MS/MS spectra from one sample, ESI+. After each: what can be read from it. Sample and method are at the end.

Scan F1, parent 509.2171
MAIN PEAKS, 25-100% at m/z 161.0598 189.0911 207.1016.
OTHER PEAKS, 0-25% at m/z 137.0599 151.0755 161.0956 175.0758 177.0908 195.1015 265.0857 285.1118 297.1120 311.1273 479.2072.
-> Ion C29H33O8+, likely [M+H]+ of C29H32O8; structure open. Estimated probability 0.81. Elutes at 4.4 min.
Peaks:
  479.2072 C28H31O7+ (CH2O lost)
  297.1120 C18H17O4+
  285.1118 C17H17O4+
  207.1016 C12H15O3+
  195.1015 C11H15O3+
  189.0911 C12H13O2+
  175.0758 C11H11O2+
  161.0598 C10H9O2+
  151.0755 C9H11O2+
  137.0599 C8H9O2+

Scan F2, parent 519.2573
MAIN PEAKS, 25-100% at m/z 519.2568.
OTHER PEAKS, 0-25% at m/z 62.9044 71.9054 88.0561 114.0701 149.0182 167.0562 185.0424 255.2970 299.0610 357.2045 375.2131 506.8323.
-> Ion formula probably C26H40NaO9+. Another ion of the same compound would help confirm this. Estimated probability 0.74. Elutes at 5.2 min.
Peaks:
  519.2568 precursor
  375.2131 C20H32NaO5+
  357.2045 C20H30NaO4+
  185.0424 C6H10NaO5+

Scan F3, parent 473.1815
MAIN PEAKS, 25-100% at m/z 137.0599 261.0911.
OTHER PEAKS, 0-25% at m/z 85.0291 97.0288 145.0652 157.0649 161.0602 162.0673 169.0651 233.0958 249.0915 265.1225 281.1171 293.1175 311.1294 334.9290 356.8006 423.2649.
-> Tentatively COc1cc(C2Oc3ccc(C=CCOC4OC(CO)C(O)C(O)C4O)cc3C2CO)ccc1O or a related isomer (C25H30O10, [M+H-H2O]+). Estimated probability 0.52. Elutes at 6.6 min.
Candidates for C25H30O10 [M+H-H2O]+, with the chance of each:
  COc1cc(C2Oc3ccc(C=CCOC4OC(CO)C(O)C(O)C4O)cc3C2CO)ccc1O 0.24
  other 0.76
Peaks:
  293.1175 C19H17O3+
  281.1171 C18H17O3+
  261.0911 C18H13O2+
  233.0958 C17H13O+
  169.0651 C12H9O+
  161.0602 C10H9O2+
  157.0649 C11H9O+
  145.0652 C10H9O+
  137.0599 C8H9O2+
  85.0291 C4H5O2+

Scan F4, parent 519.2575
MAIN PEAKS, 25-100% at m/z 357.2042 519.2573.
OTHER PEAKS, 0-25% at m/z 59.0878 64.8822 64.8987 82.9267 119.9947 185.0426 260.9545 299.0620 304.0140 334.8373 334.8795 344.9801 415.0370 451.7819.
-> Ion formula probably C26H40NaO9+. Elutes at 6.1 min.

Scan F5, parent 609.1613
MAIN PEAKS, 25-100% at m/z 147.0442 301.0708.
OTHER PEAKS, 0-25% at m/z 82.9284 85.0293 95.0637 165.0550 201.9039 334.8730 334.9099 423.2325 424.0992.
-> Tentatively COc1cc(O)c2c(=O)c(OC3OC(COC(=O)C=Cc4ccc(O)cc4)C(O)C(O)C3O)c(-c3ccc(O)cc3)oc2c1 or a related isomer (C31H28O13, [M+H]+). Estimated probability 0.51. Elutes at 6.5 min.
Candidates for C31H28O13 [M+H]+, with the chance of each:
  COc1cc(O)c2c(=O)c(OC3OC(COC(=O)C=Cc4ccc(O)cc4)C(O)C(O)C3O)c(-c3ccc(O)cc3)oc2c1 0.13
  COc1ccc(-c2oc3cc(O)cc(O)c3c(=O)c2OC2OC(COC(=O)C=Cc3ccc(O)cc3)C(O)C(O)C2O)cc1 0.07
  other 0.80
Peaks:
  301.0708 C16H13O6+
  165.0550 C9H9O3+
  147.0442 C9H7O2+

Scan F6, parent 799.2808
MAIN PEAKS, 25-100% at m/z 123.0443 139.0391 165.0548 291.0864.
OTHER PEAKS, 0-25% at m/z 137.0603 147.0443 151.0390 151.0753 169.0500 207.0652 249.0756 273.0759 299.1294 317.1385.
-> Small ions: 139.0391 C7H7O3+, 123.0443 C7H7O2+. Formula: undetermined. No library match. Elutes at 3.7 min.

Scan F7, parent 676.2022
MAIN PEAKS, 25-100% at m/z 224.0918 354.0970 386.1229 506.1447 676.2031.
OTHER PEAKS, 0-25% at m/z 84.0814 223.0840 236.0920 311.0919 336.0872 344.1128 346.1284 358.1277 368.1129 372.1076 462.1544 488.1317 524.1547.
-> Formula candidates: C35H34NO13+, score 0.71. The first would be C35H33NO13 as [M+H]+. Assuming C35H34NO13+: fragment formulas: 524.1547 C27H26NO10+, 506.1447 C27H24NO9+, 462.1544 C26H24NO7+, 386.1229 C20H20NO7+, 372.1076 C19H18NO7+, 368.1129 C20H18NO6+, 358.1277 C19H20NO6+, 354.0970 C19H16NO6+, 346.1284 C18H20NO6+, 344.1128 C18H18NO6+, 336.0872 C19H14NO5+, 311.0919 C18H15O5+, 236.0920 C12H14NO4+, 224.0918 C11H14NO4+, 84.0814 C5H10N+. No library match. Elutes at 3.2 min.

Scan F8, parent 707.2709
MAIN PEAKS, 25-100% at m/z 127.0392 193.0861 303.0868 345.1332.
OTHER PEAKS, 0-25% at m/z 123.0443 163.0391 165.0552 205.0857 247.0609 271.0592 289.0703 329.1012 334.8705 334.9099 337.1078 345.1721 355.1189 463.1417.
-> Formula candidates: C38H43O13+, score 0.54. The first would be C38H42O13 as [M+H]+. Assuming C38H43O13+: fragment formulas: 463.1417 C26H23O8+, 355.1189 C20H19O6+, 345.1332 C19H21O6+, 337.1078 C20H17O5+, 329.1012 C18H17O6+, 303.0868 C16H15O6+, 289.0703 C15H13O6+, 271.0592 C15H11O5+, 247.0609 C13H11O5+, 205.0857 C12H13O3+, 193.0861 C11H13O3+, 165.0552 C9H9O3+, 163.0391 C9H7O3+, 127.0392 C6H7O3+, 123.0443 C7H7O2+. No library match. Elutes at 7.0 min.

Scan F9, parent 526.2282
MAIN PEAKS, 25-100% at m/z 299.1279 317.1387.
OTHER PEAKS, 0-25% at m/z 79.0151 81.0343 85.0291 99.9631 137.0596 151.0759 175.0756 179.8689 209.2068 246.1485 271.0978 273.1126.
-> Tentatively 4,7'-Epoxy-3'-methoxy-4',5,9,9'-lignanetetrol 9'-glucoside, COc1cc(C2Oc3c(O)cc(CCCO)cc3C2COC2OC(CO)C(O)C(O)C2O)ccc1O or a related isomer (C25H32O11, [M+NH4]+). Estimated probability 0.52. Elutes at 2.6 min.
Candidates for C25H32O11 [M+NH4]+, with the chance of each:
  4,7'-Epoxy-3'-methoxy-4',5,9,9'-lignanetetrol 9'-glucoside, COc1cc(C2Oc3c(O)cc(CCCO)cc3C2COC2OC(CO)C(O)C(O)C2O)ccc1O 0.28
  Massonianoside D, COc1cc(C2Oc3c(O)cc(CCCO)cc3C2CO)ccc1OC1OC(CO)C(O)C(O)C1O 0.04
  other 0.68
Peaks:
  317.1387 C18H21O5+
  299.1279 C18H19O4+
  273.1126 C16H17O4+
  271.0978 C16H15O4+
  246.1485 C15H20NO2+
  175.0756 C11H11O2+
  151.0759 C9H11O2+
  137.0596 C8H9O2+

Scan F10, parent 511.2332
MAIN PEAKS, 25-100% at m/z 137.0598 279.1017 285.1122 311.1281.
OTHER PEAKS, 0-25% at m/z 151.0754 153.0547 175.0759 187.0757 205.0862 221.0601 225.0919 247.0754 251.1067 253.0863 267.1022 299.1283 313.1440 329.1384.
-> Formula candidates: C29H35O8+, score 0.77. Assuming C29H35O8+: main product ions: 329.1384 C19H21O5+, 311.1281 C19H19O4+, 299.1283 C18H19O4+, 285.1122 C17H17O4+, 279.1017 C18H15O3+, 267.1022 C17H15O3+, 253.0863 C16H13O3+, 251.1067 C17H15O2+, 221.0601 C15H9O2+, 175.0759 C11H11O2+, 151.0754 C9H11O2+, 137.0598 C8H9O2+. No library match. Elutes at 4.9 min.

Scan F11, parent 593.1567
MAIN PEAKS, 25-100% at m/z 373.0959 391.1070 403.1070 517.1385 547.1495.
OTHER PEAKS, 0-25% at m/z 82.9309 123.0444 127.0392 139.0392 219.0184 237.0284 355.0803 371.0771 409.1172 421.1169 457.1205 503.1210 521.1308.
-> Ion formula probably C31H27O12+. The selected precursor is its M+2 isotope peak. Elutes at 3.4 min.

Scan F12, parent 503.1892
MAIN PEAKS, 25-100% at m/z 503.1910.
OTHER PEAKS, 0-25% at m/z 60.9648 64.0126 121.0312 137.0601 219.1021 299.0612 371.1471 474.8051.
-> Ion formula probably C24H32NaO10+. Estimated probability 0.86. Elutes at 4.5 min.
Peaks:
  503.1910 precursor
  371.1471 C19H24NaO6+
  219.1021 C13H15O3+
  137.0601 C8H9O2+

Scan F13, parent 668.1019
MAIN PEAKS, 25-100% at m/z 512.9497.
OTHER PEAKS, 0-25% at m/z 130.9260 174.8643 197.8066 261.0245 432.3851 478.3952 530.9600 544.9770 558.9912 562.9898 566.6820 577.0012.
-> Likely inorganic or metal-containing ion. Estimated probability 0.80. Elutes at 7.6 min.

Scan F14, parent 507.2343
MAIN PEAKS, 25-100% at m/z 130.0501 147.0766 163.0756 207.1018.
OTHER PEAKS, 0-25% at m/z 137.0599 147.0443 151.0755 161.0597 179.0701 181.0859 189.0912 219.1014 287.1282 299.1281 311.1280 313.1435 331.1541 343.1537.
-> Ion formula probably C25H35N2O9+. Another ion of the same compound would help confirm this. Estimated probability 0.57. Elutes at 4.0 min.
Peaks:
  343.1537 C20H23O5+
  331.1541 C19H23O5+
  313.1435 C19H21O4+
  311.1280 C19H19O4+
  299.1281 C18H19O4+
  287.1282 C17H19O4+
  219.1014 C13H15O3+
  207.1018 C12H15O3+
  189.0912 C12H13O2+
  181.0859 C10H13O3+
  179.0701 C10H11O3+
  163.0756 C10H11O2+
  161.0597 C10H9O2+
  151.0755 C9H11O2+
  147.0766 C5H11N2O3+
  147.0443 C9H7O2+
  137.0599 C8H9O2+
  130.0501 C5H8NO3+

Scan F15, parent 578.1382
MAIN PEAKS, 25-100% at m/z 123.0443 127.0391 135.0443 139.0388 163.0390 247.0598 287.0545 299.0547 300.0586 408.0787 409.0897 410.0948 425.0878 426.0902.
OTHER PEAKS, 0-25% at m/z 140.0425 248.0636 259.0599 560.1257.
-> Small ions: 127.0391 C6H7O3+, 123.0443 C7H7O2+. Formula candidates: C26H25N3NaO11+, score 0.10. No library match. Elutes at 2.0 min.

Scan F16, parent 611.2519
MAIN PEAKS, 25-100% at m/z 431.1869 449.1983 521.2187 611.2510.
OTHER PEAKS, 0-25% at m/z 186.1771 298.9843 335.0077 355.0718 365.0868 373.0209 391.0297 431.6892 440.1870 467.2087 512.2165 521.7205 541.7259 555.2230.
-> Mass differences fit C6H10O5 to 449.1983, C6H12O6 to 431.1869. Formula: undetermined. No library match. Elutes at 8.5 min.

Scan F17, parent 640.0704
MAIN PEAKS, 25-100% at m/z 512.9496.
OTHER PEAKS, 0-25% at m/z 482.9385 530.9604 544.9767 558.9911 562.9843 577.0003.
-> Likely inorganic or metal-containing ion. Estimated probability 0.65. Elutes at 7.6 min.

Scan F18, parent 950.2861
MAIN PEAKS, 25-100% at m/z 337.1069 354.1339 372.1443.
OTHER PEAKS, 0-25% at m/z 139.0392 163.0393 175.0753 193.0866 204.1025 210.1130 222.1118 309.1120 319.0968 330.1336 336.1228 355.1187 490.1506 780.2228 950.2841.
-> Small ions: 139.0392 C7H7O3+. Formula: undetermined. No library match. Elutes at 3.4 min.

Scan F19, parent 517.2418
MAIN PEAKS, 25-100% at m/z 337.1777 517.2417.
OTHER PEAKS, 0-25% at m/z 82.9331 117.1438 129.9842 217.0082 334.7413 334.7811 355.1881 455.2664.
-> Ion formula probably C26H38NaO9+. A better scan would help confirm this. Estimated probability 0.86. Elutes at 5.8 min.
Peaks:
  517.2417 precursor
  355.1881 C20H28NaO4+
  337.1777 C20H26NaO3+

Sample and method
Organism: Pinus banksiana
Acquired on: Orbitrap Fusion
Material: flower
Setting: botanical garden, adult live plants
Project: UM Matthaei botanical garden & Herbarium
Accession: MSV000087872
